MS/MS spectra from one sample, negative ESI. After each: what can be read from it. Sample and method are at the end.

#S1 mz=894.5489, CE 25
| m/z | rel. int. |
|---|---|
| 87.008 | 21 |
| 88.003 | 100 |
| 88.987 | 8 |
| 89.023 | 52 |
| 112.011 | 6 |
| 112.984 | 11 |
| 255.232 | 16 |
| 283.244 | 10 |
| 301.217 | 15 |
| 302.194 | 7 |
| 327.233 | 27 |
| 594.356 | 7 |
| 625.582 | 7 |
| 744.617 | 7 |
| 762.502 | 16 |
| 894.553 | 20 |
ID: Ion formula probably C48H81NO12P-. This scan alone may not settle the call. Observed at 8.3 min.

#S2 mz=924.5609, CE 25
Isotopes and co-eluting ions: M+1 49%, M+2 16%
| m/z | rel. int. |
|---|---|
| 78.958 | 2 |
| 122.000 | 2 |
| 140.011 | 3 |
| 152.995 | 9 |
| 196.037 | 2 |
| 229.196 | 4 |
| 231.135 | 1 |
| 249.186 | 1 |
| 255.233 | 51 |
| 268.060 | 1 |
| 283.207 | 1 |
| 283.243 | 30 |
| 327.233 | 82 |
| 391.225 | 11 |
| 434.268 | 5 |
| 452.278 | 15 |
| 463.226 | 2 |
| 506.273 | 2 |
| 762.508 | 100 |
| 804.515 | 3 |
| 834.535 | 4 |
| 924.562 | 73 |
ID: Tentatively CCC=CCC=CCC=CCC=CCC=CCC=CCCC(=O)OC(COC(=O)CCCCCCCCCCCCCCC)COP(=O)(O)OCCNCC1(O)OCC(O)C(O)C1O or a related isomer (C49H84NO13P, [M-H]-). Estimated probability 0.64. Observed at 8.3 min.
Fragment ions: 152.995 C3H6O5P-; 255.233 C16H31O2-; 283.243 C21H31-; 327.233 C22H31O2-; 391.225 C19H36O6P-; 434.268 C21H41NO6P-; 452.278 C21H43NO7P-; 762.508 C43H73NO8P-; 924.562 C49H83NO13P- (precursor)
Candidates for C49H84NO13P [M-H]-, with the chance of each: CCC=CCC=CCC=CCC=CCC=CCC=CCCC(=O)OC(COC(=O)CCCCCCCCCCCCCCC)COP(=O)(O)OCCNCC1(O)OCC(O)C(O)C1O 64%; CCC=CCC=CCC=CCC=CCC=CCC=CCCC(=O)OC(COC1OC(COC(=O)CCCCCCCCCCCCCCC)C(O)C(O)C1O)COP(=O)(O)OCCN (in silico) 3%; not listed 33%

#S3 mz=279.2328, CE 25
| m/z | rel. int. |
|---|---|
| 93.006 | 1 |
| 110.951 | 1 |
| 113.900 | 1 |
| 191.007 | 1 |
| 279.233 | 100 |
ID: Ion formula probably C18H31O2-. Possibly formed in the source. Observed at 8.4 min.

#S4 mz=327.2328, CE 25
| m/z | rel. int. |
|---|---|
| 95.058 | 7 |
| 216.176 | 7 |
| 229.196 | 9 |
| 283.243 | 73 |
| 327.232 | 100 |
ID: Ion formula probably C22H31O2-. Possibly formed in the source. Estimated probability 0.90. Observed at 8.4 min.
Fragment ions: 229.196 C17H25- (C5H6O2 lost); 283.243 C21H31- (CO2 lost); 327.232 C22H31O2- (precursor)

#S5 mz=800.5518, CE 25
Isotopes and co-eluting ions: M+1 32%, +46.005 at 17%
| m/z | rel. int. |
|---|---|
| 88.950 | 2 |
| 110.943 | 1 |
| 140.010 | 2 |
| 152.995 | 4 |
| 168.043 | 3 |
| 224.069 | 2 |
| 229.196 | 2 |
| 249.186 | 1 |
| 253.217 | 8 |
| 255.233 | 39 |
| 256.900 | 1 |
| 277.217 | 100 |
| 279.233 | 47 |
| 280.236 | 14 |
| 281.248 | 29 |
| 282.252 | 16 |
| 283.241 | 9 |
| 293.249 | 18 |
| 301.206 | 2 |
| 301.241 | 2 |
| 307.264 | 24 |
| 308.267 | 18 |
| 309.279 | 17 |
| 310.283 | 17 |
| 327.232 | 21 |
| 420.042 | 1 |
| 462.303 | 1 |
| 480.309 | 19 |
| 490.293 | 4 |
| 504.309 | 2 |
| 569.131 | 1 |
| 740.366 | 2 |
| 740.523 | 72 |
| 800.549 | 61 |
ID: Ion formula probably C44H80O10P-. Observed at 8.5 min.

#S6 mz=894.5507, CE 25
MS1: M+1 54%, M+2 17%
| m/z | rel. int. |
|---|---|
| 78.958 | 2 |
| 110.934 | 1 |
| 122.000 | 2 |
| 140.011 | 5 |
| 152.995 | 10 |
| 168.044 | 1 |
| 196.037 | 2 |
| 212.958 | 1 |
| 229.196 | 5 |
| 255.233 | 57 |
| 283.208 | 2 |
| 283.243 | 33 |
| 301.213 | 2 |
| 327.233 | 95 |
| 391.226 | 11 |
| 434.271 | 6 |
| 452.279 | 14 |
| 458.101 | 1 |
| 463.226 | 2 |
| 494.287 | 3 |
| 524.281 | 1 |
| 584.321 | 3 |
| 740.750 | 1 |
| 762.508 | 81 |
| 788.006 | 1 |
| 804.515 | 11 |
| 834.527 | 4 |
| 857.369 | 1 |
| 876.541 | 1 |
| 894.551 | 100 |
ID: C48H81NO12P-; most likely C48H82NO12P as [M-H]-. No structure assigned. Class: Glycerophospholipids. Estimated probability 0.73. Observed at 8.5 min.
Fragment ions: 140.011 C2H7NO4P-; 152.995 C3H6O5P-; 229.196 C17H25-; 255.233 C16H31O2-; 283.243 C21H31-; 327.233 C22H31O2-; 391.226 C26H31O3-; 434.271 C28H36NO3-; 452.279 C28H38NO4-; 762.508 C43H73NO8P-; 804.515 C42H77O12P-•; 834.527 C46H77NO10P- (C2H4O2 lost); 894.551 C48H81NO12P- (precursor)

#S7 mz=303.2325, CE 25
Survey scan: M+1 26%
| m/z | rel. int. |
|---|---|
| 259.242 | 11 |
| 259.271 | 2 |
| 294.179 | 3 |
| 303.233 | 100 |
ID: Ion formula probably C20H31O2-. Possibly formed in the source. Estimated probability 0.64. Observed at 8.6 min.
Fragment ions: 259.242 C19H31- (CO2 lost); 303.233 C20H31O2- (precursor)

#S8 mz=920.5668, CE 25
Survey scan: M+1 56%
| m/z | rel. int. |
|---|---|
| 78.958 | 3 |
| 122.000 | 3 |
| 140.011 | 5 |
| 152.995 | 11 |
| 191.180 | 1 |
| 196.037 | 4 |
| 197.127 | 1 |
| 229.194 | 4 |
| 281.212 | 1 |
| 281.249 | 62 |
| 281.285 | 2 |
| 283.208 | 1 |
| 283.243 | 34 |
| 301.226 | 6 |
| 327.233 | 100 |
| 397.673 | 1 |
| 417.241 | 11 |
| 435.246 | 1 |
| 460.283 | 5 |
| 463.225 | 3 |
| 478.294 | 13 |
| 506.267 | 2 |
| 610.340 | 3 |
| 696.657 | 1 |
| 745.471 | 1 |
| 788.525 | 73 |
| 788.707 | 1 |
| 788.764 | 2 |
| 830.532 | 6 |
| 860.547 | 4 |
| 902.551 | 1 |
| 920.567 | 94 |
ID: Ion formula probably C50H83NO12P-. Estimated probability 0.88. Observed at 8.6 min.
Fragment ions: 140.011 C2H7NO4P-; 152.995 C3H6O5P-; 281.249 C18H33O2-; 283.243 C21H31-; 327.233 C22H31O2-; 417.241 C21H38O6P-; 460.283 C23H43NO6P-; 478.294 C23H45NO7P-; 788.525 C45H75NO8P-; 830.532 C47H77NO9P- (C3H6O3 lost); 920.567 C50H83NO12P- (precursor)

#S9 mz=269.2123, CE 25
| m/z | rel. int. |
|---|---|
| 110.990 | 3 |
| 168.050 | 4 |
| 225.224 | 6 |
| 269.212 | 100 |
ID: Ion formula probably C16H29O3-. Observed at 8.6 min.

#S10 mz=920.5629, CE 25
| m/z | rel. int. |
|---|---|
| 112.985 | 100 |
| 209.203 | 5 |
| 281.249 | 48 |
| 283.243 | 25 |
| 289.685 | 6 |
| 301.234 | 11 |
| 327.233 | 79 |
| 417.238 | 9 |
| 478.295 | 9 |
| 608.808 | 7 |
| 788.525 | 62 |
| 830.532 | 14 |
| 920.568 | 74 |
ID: Ion formula probably C48H84NNaO12P-. This ion alone may not settle the call. Estimated probability 0.82. Observed at 8.7 min.
Fragment ions: 112.985 C2H2NaO4-; 281.249 C18H33O2-; 283.243 C21H31-; 327.233 C22H31O2-; 417.238 C19H39NaO6P-; 478.295 C30H40NO4-; 788.525 C45H75NO8P-; 920.568 C48H84NNaO12P- (precursor)

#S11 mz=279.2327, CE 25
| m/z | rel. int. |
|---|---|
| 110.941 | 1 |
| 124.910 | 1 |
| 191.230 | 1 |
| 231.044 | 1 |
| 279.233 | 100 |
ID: Ion formula probably C18H31O2-. This scan alone may not settle the call. Observed at 8.8 min.

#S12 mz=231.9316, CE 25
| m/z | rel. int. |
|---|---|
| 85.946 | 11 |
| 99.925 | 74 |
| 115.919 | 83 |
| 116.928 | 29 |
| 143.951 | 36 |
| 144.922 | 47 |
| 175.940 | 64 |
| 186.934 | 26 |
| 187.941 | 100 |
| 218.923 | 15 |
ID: Likely inorganic or metal-containing ion. Estimated probability 0.80. Observed at 8.8 min.

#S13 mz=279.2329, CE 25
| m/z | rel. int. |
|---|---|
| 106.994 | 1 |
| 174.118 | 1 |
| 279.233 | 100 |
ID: Ion formula probably C18H31O2-. This scan alone may not settle the call. Observed at 8.9 min.

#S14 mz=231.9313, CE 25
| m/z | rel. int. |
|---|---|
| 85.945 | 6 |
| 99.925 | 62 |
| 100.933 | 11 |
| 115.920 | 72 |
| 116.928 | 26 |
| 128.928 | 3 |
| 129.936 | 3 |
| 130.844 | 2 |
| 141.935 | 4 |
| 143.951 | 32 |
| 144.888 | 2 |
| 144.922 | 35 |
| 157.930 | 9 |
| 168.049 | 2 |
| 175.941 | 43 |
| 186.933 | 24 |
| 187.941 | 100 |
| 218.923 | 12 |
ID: Likely inorganic or metal-containing ion. Estimated probability 0.80. Observed at 9.0 min.

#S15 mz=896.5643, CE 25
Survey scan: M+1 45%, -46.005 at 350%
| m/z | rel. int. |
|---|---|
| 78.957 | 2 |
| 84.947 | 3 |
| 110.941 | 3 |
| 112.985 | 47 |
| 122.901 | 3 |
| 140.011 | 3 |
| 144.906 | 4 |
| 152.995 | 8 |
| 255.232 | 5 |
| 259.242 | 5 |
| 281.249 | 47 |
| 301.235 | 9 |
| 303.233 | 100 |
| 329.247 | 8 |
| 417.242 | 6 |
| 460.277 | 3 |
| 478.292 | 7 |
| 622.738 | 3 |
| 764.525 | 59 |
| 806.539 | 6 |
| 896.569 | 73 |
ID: Ion formula probably C48H83NO12P-. This ion alone may not settle the call. Estimated probability 0.68. Observed at 9.0 min.
Fragment ions: 152.995 C3H6O5P-; 255.232 C16H31O2-; 259.242 C19H31-; 281.249 C18H33O2-; 303.233 C20H31O2-; 478.292 C23H45NO7P-; 896.569 C48H83NO12P- (precursor)

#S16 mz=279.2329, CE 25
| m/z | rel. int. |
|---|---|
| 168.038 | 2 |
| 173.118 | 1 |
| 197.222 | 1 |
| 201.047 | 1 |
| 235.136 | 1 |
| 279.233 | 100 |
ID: Ion formula C18H31O2-; adduct and structure open. Possibly formed in the source. Observed at 9.0 min.

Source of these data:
Species: Mus musculus
Mass spectrometer: Thermo Q Exactive Plus Orbitrap
Genotype: wild type
Treatment: 24 h fasting, no NAC
Material: liver
Method: negative mode, reversed phase C18
This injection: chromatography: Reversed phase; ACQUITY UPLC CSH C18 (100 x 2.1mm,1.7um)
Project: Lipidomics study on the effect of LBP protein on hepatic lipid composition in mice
